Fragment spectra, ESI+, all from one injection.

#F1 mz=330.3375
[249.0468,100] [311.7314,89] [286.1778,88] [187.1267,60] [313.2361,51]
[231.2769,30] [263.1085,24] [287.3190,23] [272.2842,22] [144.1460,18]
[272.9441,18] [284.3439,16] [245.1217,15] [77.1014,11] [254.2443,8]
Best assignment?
Best ion formula, uncertain: C20H44NO2+. Much of the strong signal is not assigned to this ion. It comes off at 33.1 min.

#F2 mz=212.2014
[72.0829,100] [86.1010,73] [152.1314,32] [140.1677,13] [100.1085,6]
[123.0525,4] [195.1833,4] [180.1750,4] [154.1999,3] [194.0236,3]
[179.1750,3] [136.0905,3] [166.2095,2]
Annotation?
Best ion formula, uncertain: C13H26NO+. This scan alone may not settle the call. Much of the strong signal is not assigned to this ion. It comes off at 33.1 min.

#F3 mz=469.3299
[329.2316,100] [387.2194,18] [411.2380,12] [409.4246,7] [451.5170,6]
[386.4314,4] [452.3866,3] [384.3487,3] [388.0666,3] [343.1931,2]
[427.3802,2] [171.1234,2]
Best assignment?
Best ion formula, uncertain: C28H46NaO4+. This scan alone may not settle the call. Much of the strong signal is not assigned to this ion. It comes off at 33.0 min.

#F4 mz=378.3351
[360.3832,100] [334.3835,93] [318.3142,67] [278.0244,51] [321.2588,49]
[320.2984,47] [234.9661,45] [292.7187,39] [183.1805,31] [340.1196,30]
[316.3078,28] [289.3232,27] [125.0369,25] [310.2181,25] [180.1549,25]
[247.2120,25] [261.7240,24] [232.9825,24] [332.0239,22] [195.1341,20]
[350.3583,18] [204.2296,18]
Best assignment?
Ion formula C22H45NNaO2+; adduct and structure open. Another ion of the same compound would help confirm this. Much of the strong signal is not assigned to this ion. It comes off at 33.0 min.

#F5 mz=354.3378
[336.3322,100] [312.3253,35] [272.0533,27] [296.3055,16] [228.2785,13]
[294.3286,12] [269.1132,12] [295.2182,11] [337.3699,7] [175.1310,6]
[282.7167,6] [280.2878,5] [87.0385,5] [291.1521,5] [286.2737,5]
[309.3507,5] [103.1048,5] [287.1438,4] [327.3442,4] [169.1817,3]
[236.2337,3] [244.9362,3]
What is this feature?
Best ion formula, uncertain: C22H44NO2+. It comes off at 33.2 min.

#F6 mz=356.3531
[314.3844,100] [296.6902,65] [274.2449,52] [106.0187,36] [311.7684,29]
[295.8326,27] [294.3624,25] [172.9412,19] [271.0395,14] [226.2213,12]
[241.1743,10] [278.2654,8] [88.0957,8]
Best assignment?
Ion formula C22H46NO2+; adduct and structure open. Much of the strong signal is not assigned to this ion. It comes off at 33.1 min.

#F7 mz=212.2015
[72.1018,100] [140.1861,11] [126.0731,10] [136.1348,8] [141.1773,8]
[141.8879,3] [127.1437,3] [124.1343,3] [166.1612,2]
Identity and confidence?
Best ion formula, uncertain: C13H26NO+. This scan alone may not settle the call. Much of the strong signal is not assigned to this ion. It comes off at 33.2 min.

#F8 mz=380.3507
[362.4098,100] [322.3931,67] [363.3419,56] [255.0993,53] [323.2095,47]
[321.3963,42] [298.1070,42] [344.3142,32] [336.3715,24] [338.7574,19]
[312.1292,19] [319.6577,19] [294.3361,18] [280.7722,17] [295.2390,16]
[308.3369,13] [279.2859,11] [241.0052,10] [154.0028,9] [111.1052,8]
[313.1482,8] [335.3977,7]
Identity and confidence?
Best ion formula, uncertain: C22H47NNaO2+. Another ion of the same compound would help confirm this. Much of the strong signal is not assigned to this ion. It comes off at 33.1 min.

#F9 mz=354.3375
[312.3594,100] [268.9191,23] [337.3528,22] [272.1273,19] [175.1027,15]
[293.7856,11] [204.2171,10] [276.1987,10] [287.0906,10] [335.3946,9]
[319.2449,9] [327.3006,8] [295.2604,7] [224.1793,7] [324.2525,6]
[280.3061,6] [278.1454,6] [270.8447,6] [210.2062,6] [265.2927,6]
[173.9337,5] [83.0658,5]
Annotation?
Best ion formula, uncertain: C22H44NO2+. Much of the strong signal is not assigned to this ion. It comes off at 33.0 min.

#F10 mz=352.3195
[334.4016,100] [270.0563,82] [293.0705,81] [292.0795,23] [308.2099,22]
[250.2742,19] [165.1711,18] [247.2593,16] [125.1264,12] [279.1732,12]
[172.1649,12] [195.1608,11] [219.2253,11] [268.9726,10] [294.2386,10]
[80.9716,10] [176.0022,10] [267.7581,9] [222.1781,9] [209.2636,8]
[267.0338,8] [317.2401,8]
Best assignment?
Best ion formula, uncertain: C20H43NNaO2+. Another ion of the same compound would help confirm this. Much of the strong signal is not assigned to this ion. It comes off at 33.0 min.

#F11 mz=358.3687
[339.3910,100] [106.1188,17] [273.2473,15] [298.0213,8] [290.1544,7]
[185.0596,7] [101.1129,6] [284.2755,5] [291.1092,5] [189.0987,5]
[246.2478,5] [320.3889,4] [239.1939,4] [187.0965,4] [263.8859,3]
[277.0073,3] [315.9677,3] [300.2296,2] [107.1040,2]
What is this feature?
Best ion formula, uncertain: C22H48NO2+. Much of the strong signal is not assigned to this ion. It comes off at 33.1 min.

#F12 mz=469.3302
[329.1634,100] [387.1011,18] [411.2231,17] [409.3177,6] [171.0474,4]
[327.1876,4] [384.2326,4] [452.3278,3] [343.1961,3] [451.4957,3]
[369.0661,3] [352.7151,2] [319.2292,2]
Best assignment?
Best ion formula, uncertain: C28H46NaO4+. This scan alone may not settle the call. Much of the strong signal is not assigned to this ion. It comes off at 33.2 min.

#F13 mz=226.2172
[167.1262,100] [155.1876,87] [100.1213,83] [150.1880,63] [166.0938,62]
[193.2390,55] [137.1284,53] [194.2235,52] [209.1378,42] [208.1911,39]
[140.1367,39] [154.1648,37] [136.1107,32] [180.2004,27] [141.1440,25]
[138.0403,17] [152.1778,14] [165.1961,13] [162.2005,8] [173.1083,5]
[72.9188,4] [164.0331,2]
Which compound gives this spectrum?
Best ion formula, uncertain: C14H28NO+. This scan alone may not settle the call. Much of the strong signal is not assigned to this ion. It comes off at 33.1 min.

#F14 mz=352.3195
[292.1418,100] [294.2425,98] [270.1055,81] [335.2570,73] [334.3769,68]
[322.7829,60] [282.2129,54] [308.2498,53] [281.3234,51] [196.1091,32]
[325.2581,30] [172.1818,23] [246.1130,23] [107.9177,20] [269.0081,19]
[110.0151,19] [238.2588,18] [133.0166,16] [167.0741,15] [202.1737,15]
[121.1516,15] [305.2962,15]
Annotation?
Best ion formula, uncertain: C20H43NNaO2+. Another ion of the same compound would help confirm this. Much of the strong signal is not assigned to this ion. It comes off at 33.1 min.

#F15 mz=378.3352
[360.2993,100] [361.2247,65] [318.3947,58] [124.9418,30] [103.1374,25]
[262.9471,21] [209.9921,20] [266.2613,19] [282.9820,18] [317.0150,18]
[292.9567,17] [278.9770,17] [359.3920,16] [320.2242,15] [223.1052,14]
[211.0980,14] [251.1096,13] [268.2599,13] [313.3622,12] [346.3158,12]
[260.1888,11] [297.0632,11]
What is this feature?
Ion formula C22H45NNaO2+; adduct and structure open. Another ion of the same compound would help confirm this. Much of the strong signal is not assigned to this ion. It comes off at 33.2 min.

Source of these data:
Species: Homo sapiens
MS platform: LTQ Orbitrap Velos
Study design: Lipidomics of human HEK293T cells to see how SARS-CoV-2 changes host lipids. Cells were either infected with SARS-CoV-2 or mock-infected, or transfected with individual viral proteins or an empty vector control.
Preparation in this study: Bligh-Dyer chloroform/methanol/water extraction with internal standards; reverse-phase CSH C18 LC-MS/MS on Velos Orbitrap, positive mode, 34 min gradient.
Strain: HEK293T
Treatment: viral protein NSP10 plasmid
Material: cells
Time: 48 h
Study: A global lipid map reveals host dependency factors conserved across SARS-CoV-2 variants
